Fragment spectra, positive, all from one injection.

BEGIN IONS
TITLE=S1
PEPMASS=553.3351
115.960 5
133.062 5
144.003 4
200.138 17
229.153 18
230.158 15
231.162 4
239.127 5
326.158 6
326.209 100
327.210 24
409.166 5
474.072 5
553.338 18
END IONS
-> [M+H]+ of C26H44N6O7; a weak lead is CCC(C)C(NC(=O)C(N)CC(N)=O)C(=O)N1CCCC1C(=O)N1CCCC1C(=O)NC(CC(C)C)C(=O)O or something close to it. Class: Polypeptides. This scan alone may not settle the call. (p = 0.51). RT = 2.9 min.
Assigned peaks: m/z 133.062 C4H9N2O3+ | m/z 144.003 C3H2N3O4+ | m/z 200.138 C9H18N3O2+ | m/z 229.153 C11H21N2O3+ | m/z 230.158 C9H20N5O2+ | m/z 326.158 C16H24NO6+ | m/z 409.166 C18H25N4O7+ (loss of C8H20N2) | m/z 553.338 C26H45N6O7+ precursor
Possible structures for C26H44N6O7 [M+H]+ (probability): CCC(C)C(NC(=O)C(N)CC(N)=O)C(=O)N1CCCC1C(=O)N1CCCC1C(=O)NC(CC(C)C)C(=O)O: 13% | CC(C)CC(NC(=O)C1CCCN1C(=O)C1CCCN1C(=O)C(NC(=O)C(N)CCC(N)=O)C(C)C)C(=O)O (in silico): 4% | CCC(C)C(NC(=O)C1CCCN1C(=O)C1CCCN1C(=O)C(NC(=O)C(N)CC(N)=O)C(C)CC)C(=O)O (in silico): 3% | none of these: 80%

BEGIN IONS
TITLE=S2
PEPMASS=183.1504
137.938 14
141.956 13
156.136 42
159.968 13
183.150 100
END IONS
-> Likely formula C10H18N2O ([M+H]+, ion C10H19N2O+). This scan alone may not settle the call. (p = 0.91). RT = 3.3 min.
Assigned peaks: m/z 156.136 C9H18NO+ (loss of HCN) | m/z 183.150 C10H19N2O+ precursor

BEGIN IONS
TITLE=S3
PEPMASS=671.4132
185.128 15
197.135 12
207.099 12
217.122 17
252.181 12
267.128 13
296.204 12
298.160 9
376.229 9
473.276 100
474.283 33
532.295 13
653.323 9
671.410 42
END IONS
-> [M+H]+ of C35H54N6O7; a weak lead is CC(C)CC(NC(=O)C(Cc1ccccc1)NC(=O)C1CCCN1C(=O)C1CCCN1C(=O)C(NC(=O)C(N)C(C)C)C(C)C)C(=O)O or something close to it. Class: Polypeptides. This scan alone may not settle the call. (p = 0.53). RT = 3.7 min.
Assigned peaks: m/z 185.128 C9H17N2O2+ | m/z 217.122 C14H17O2+ | m/z 267.128 C8H19N4O6+ | m/z 473.276 C25H37N4O5+ (loss of C10H18N2O2) | m/z 474.283 C27H40NO6+ (loss of C8H15N5O) | m/z 532.295 C28H42N3O7+ (loss of C7H13N3) | m/z 671.410 C35H55N6O7+ precursor
Possible structures for C35H54N6O7 [M+H]+ (probability): CC(C)CC(NC(=O)C(Cc1ccccc1)NC(=O)C1CCCN1C(=O)C1CCCN1C(=O)C(NC(=O)C(N)C(C)C)C(C)C)C(=O)O: 53% | CCC(C)C(NC(=O)C(Cc1ccccc1)NC(=O)C1CCCN1C(=O)C1CCCN1C(=O)C(NC(=O)C(N)C(C)C)C(C)C)C(=O)O (in silico): 4% | none of these: 43%

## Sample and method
Species: Staphylococcus aureus
MS platform: maXis
Preparation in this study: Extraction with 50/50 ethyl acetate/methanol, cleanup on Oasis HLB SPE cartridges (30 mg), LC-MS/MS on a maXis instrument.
This injection: material: bacterial isolate extract; extract: ethyl acetate/methanol 50/50, SPE Oasis HLB; clinical group: atopic dermatitis
Study: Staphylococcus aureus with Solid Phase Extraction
